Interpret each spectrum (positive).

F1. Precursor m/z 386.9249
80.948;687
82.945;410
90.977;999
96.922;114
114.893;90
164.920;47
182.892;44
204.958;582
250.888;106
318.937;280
Likely inorganic or metal-containing ion. Retention 37 s.

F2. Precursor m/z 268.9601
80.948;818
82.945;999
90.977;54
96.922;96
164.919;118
Likely inorganic or metal-containing ion. Retention 37 s.

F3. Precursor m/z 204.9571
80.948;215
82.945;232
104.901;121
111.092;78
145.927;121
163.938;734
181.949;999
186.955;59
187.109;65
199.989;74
Likely inorganic or metal-containing ion. Retention 38 s.

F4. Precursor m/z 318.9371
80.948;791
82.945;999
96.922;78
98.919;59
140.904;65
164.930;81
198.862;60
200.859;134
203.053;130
Likely inorganic or metal-containing ion. Retention 38 s.

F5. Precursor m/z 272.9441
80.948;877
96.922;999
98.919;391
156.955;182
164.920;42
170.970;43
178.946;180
Likely inorganic or metal-containing ion. Retention 38 s.

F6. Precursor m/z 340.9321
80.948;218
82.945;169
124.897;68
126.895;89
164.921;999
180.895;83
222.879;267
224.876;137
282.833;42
Likely inorganic or metal-containing ion. Retention 38 s.

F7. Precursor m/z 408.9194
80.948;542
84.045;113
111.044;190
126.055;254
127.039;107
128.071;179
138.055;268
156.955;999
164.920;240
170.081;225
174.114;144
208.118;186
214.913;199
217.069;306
Likely inorganic or metal-containing ion. This scan alone may not settle the call. Retention 39 s.

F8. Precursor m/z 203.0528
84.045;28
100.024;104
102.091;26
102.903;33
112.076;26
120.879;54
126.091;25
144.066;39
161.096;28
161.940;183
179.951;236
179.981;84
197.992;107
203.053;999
Ion formula probably C6H12NaO6+. This spectrum alone may not be enough to confirm it. Retention 39 s.

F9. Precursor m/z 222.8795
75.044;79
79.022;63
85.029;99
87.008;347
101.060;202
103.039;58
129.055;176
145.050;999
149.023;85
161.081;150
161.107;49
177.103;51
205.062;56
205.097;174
No confident match or formula. Retention 39 s.

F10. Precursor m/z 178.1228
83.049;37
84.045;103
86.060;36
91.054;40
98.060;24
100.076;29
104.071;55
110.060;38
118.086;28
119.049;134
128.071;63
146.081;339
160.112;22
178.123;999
Likely formula C11H15NO ([M+H]+, ion C11H16NO+). Retention 39 s.

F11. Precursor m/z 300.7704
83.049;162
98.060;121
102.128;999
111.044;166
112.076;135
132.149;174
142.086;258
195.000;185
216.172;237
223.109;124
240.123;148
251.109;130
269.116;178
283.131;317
Small ions: 98.060 C5H8NO+, 83.049 C5H7O+. Retention 40 s.

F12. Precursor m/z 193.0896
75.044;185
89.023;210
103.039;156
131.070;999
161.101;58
Likely formula C8H17O3S ([M]+, ion C8H17O3S+). Retention 40 s.
Structure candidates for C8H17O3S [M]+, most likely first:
- COC(=O)C(O)CCC[S+](C)C (in silico), p=0.12
- COC(=O)C(CC[S+](C)C)OC (in silico), p=0.03
- not listed, p=0.85
Annotated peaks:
- 131.070 C6H11O3+
- 103.039 C4H7O3+
- 89.023 C3H5O3+
- 75.044 C3H7O2+

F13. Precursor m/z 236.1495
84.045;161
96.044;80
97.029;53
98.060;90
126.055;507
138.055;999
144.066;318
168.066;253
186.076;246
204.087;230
No annotation. Retention 41 s.

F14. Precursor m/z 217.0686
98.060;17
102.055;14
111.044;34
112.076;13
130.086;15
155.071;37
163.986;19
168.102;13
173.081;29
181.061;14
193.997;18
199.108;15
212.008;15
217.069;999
The ion is C7H14NaO6+. This scan alone may not settle the call. Retention 42 s.

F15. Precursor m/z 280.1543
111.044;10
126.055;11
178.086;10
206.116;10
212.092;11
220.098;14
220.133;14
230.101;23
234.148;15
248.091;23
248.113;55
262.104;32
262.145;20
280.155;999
The ion is C15H22NO4+. Retention 44 s.
Annotated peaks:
- 280.155 precursor
- 262.145 C15H20NO3+
- 234.148 C14H20NO2+
- 220.133 C13H18NO2+
- 220.098 C12H14NO3+
- 212.092 C10H14NO4+
- 178.086 C10H12NO2+
- 126.055 C6H8NO2+
- 111.044 C6H7O2+

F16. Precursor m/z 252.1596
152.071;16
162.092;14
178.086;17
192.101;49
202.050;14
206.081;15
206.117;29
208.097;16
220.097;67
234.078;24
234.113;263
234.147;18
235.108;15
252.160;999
Ion formula probably C14H22NO3+. Retention 44 s.

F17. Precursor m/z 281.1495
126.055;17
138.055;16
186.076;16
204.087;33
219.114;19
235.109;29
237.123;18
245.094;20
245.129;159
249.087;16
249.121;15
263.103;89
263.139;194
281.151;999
Ion formula probably C14H21N2O4+. Retention 45 s.
Annotated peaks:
- 281.151 precursor
- 263.139 C14H19N2O3+
- 245.129 C14H17N2O2+
- 237.123 C12H17N2O3+
- 235.109 C12H15N2O3+
- 219.114 C12H15N2O2+
- 186.076 C8H12NO4+
- 138.055 C7H8NO2+
- 126.055 C6H8NO2+

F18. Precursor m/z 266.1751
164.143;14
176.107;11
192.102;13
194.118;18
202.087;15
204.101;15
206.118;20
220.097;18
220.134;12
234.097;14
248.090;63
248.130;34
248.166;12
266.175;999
The ion is C15H24NO3+. This scan alone may not settle the call. Retention 46 s.

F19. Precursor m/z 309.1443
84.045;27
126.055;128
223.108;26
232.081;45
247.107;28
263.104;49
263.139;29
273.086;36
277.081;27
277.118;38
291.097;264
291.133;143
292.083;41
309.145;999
The ion is C15H21N2O5+. Retention 47 s.

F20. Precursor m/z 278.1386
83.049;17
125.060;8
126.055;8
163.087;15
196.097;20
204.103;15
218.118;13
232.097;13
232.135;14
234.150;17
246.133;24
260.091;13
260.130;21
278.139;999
The ion is C15H20NO4+. Retention 47 s.
Annotated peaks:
- 278.139 precursor
- 234.150 C14H20NO2+
- 232.097 C13H14NO3+
- 218.118 C13H16NO2+
- 204.103 C12H14NO2+
- 196.097 C10H14NO3+
- 126.055 C6H8NO2+
- 125.060 C7H9O2+
- 83.049 C5H7O+

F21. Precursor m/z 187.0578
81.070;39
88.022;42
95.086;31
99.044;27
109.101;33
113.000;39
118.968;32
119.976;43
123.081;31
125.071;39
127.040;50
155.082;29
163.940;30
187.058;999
Ion formula probably C6H12NaO5+. This scan alone may not settle the call. Retention 48 s.

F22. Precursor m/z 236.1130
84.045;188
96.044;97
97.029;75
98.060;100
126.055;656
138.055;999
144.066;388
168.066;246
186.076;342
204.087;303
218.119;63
Likely Methyl 2-acetamido-2-deoxy-glucopyranoside, COC1OC(CO)C(O)C(O)C1NC(C)=O or a close isomer (C9H17NO6, [M+H]+). Class: Organooxygen compounds. Retention 48 s.
Annotated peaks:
- 204.087 C8H14NO5+
- 186.076 C8H12NO4+
- 168.066 C8H10NO3+
- 144.066 C6H10NO3+
- 138.055 C7H8NO2+
- 126.055 C6H8NO2+
- 98.060 C5H8NO+
- 97.029 C5H5O2+
- 96.044 C5H6NO+
- 84.045 C4H6NO+

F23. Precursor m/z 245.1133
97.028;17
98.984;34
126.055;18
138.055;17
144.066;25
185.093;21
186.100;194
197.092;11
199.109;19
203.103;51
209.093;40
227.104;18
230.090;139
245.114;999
Likely palythine, COC1C(=N)CC(O)(CO)CC1=NCC(=O)O (C10H16N2O5, [M+H]+). Class: Carboxylic acids and derivatives. Retention 50 s.
Structure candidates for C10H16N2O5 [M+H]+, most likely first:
- palythine, COC1C(=N)CC(O)(CO)CC1=NCC(=O)O, p=0.81
- not listed, p=0.19
Annotated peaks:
- 245.114 precursor
- 230.090 C9H14N2O5+•
- 209.093 C10H13N2O3+
- 203.103 C8H15N2O4+
- 199.109 C9H15N2O3+
- 197.092 C9H13N2O3+
- 185.093 C8H13N2O3+ (piece *N=C1CC(O)(CO)CC(=N)C1OC)
- 144.066 C6H10NO3+
- 138.055 C7H8NO2+
- 126.055 C6H8NO2+
- 97.028 C5H5O2+

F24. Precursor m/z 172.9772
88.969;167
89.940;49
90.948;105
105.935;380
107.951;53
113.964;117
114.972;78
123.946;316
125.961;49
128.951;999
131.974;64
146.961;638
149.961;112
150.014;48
Likely inorganic or metal-containing ion. Retention 50 s.

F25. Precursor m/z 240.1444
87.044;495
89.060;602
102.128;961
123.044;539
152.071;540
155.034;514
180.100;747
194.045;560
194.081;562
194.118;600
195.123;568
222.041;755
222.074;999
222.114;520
The ion is C9H22NO6+. This scan alone may not settle the call. Retention 52 s.

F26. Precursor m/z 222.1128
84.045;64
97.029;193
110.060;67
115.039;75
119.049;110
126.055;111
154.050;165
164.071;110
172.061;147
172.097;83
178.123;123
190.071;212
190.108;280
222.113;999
Ion formula probably C12H16NO3+. Retention 52 s.
Annotated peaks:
- 222.113 precursor
- 178.123 C11H16NO+
- 172.097 C8H14NO3+
- 164.071 C9H10NO2+
- 154.050 C7H8NO3+
- 126.055 C6H8NO2+
- 119.049 C8H7O+
- 115.039 C5H7O3+
- 110.060 C6H8NO+
- 97.029 C5H5O2+
- 84.045 C4H6NO+

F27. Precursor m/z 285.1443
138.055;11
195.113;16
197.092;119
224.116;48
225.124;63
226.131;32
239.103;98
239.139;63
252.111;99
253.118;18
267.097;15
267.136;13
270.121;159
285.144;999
Likely Palythene, CC=CNC1=C(OC)C(=NCC(=O)O)CC(O)(CO)C1 (C13H20N2O5, [M+H]+). Class: Carboxylic acids and derivatives. Retention 54 s.
Structure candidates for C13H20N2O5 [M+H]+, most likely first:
- Palythene, CC=CNC1=C(OC)C(=NCC(=O)O)CC(O)(CO)C1, p=0.76
- not listed, p=0.24
Annotated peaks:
- 285.144 precursor
- 270.121 C12H18N2O5+•
- 253.118 C12H17N2O4+
- 252.111 C12H16N2O4+•
- 239.139 C12H19N2O3+
- 239.103 C11H15N2O4+
- 226.131 C11H18N2O3+•
- 225.124 C11H17N2O3+ (piece *N=C1CC(O)(CO)CC(NC=CC)=C1OC)
- 224.116 C11H16N2O3+•
- 197.092 C9H13N2O3+
- 195.113 C10H15N2O2+
- 138.055 C7H8NO2+

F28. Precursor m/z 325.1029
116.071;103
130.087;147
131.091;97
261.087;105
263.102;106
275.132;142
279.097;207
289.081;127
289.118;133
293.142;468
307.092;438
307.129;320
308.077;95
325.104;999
Likely formula C14H16N2O7 ([M+H]+, ion C14H17N2O7+). Retention 56 s.
Annotated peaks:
- 325.104 precursor
- 308.077 C14H14NO7+
- 307.092 C14H15N2O6+
- 289.081 C14H13N2O5+
- 279.097 C13H15N2O5+
- 263.102 C13H15N2O4+
- 261.087 C13H13N2O4+
- 130.087 C6H12NO2+
- 116.071 C5H10NO2+

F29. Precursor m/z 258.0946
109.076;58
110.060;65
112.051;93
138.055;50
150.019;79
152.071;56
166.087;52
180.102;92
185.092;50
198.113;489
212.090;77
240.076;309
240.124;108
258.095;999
The ion is C9H17NNaO6+. Another ion of the same compound would help confirm this. Retention 57 s.

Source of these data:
Source given for the study: environmental samples
Mass spectrometer: Q-Exactive
Preparation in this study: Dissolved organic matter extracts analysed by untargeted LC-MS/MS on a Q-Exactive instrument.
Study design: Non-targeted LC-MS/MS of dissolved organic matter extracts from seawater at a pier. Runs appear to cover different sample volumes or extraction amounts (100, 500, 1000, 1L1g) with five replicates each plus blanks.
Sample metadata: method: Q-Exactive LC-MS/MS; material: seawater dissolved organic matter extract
Study: DOM Scripps Pier - 02162016
